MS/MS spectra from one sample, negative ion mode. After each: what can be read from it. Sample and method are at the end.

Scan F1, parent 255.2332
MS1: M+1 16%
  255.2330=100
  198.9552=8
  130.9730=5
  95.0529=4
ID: The ion is C16H31O2-. Retention 456 s. Energy setting: 77.

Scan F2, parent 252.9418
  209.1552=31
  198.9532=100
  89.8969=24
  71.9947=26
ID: Likely inorganic or metal-containing ion. The spectrum may be mixed. Retention 456 s. Energy setting: 77.

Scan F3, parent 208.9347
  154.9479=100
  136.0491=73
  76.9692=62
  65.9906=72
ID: Tentative composition C5H3Cl2N2OS-. This scan alone may not settle the call. Some main peaks are unassigned, so the spectrum may be mixed. Retention 457 s. Energy setting: 77.

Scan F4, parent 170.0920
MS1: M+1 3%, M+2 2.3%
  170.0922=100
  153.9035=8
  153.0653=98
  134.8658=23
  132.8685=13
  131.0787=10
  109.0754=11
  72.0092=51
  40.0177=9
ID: Losses from the precursor: NH3 to 153.0653. Retention 457 s. Energy setting: 77.

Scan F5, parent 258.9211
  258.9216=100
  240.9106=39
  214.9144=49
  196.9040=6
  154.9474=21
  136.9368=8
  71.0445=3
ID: Likely inorganic or metal-containing ion. Retention 457 s. Energy setting: 77.

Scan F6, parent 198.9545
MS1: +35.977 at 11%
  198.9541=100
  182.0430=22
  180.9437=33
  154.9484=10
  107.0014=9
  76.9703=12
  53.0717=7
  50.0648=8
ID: Likely inorganic or metal-containing ion. Retention 458 s. Energy setting: 77.

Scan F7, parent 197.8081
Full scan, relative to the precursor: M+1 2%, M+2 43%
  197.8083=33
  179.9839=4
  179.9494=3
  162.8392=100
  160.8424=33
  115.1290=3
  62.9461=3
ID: Likely inorganic or metal-containing ion. Retention 458 s. Energy setting: 77.

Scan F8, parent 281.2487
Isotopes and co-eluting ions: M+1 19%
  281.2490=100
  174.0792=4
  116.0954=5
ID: The ion is C18H33O2-. This scan alone may not settle the call. Retention 458 s. Energy setting: 77.

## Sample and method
Organism: Escherichia coli
Instrument: Thermo Orbitrap Exploris 240
Strain: clinical isolate
Dose: 4x MIC
Material: bacterial cell pellet
Time: 0 h
Data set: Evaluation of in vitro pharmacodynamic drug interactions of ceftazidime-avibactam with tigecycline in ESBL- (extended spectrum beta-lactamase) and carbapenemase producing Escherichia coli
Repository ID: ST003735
